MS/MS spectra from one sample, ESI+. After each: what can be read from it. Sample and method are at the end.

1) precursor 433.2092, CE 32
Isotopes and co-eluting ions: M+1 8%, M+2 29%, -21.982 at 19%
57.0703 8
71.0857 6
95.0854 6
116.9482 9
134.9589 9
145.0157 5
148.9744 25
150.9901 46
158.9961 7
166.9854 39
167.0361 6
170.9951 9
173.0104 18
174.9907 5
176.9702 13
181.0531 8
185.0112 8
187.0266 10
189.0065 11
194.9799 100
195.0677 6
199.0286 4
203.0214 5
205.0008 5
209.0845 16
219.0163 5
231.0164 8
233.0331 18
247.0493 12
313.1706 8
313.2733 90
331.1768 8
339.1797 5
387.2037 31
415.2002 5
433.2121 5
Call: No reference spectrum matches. No confident formula. Losses from the precursor: CH2O2 to 387.2037. Low-mass fragments fit 95.0854 C7H11+, 71.0857 C5H11+, 57.0703 C4H9+. Eluted at 971 s.

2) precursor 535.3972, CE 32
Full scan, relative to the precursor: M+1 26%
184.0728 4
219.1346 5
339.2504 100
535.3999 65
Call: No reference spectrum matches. No confident formula. Eluted at 972 s.

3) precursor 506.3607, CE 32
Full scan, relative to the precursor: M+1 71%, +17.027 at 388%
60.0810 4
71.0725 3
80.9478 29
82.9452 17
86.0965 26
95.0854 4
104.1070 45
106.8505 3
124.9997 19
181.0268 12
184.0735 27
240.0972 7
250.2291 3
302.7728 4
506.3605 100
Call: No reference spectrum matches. No confident formula. Low-mass fragments fit 104.1070 C5H14NO+, 95.0854 C7H11+, 86.0965 C5H12N+, 60.0810 C3H10N+. Possible markers: 104.1070 (choline). Eluted at 973 s.

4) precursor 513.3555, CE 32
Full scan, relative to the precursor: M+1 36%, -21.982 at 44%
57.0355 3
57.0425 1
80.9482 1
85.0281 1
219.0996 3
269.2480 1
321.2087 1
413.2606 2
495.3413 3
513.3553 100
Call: Best ion formula, uncertain: C30H50NaO5+. Eluted at 973 s.

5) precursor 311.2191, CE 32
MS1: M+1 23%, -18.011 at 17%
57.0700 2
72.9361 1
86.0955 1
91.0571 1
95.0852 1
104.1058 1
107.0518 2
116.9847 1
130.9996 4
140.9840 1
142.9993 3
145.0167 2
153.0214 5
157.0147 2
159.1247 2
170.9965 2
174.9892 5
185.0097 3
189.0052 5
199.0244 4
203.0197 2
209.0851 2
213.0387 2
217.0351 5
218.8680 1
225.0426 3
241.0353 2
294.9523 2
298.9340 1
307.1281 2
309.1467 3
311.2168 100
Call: Likely siloxane background ion. This scan alone may not settle the call. Eluted at 973 s.

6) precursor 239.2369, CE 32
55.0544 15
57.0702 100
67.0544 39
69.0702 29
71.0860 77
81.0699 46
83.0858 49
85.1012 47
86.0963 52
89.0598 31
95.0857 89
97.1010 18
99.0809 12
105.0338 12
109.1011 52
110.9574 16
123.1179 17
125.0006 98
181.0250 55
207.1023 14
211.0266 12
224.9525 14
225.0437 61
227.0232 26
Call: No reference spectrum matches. No confident formula. Low-mass fragments fit 109.1011 C8H13+, 99.0809 C6H11O+, 97.1010 C7H13+, 95.0857 C7H11+, 85.1012 C6H13+, 83.0858 C6H11+, 81.0699 C6H9+, 71.0860 C5H11+, 69.0702 C5H9+, 67.0544 C5H7+, 57.0702 C4H9+, 55.0544 C4H7+. The spectrum may be mixed. Eluted at 974 s.

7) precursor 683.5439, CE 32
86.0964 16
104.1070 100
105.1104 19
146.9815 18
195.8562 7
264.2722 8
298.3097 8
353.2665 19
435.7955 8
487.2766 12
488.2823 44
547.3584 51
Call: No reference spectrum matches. No confident formula. Low-mass fragments fit 104.1070 C5H14NO+, 86.0964 C5H12N+. Possible markers: 104.1070 (choline), 86.0964 (leucine or isoleucine immonium). Eluted at 974 s.

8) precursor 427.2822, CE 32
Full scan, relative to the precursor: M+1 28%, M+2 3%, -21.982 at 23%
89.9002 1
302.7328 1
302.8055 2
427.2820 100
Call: Ion formula C25H40NaO4+; adduct and structure open. This ion alone may not settle the call. Eluted at 974 s.

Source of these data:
Organism or sample type: Homo sapiens
MS platform: Thermo Q Exactive HF-X Orbitrap
Study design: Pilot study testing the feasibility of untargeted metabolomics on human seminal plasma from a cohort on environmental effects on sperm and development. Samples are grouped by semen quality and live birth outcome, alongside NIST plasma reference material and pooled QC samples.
Run type: standard
Material: NIST SRM 1950 blood plasma
Sample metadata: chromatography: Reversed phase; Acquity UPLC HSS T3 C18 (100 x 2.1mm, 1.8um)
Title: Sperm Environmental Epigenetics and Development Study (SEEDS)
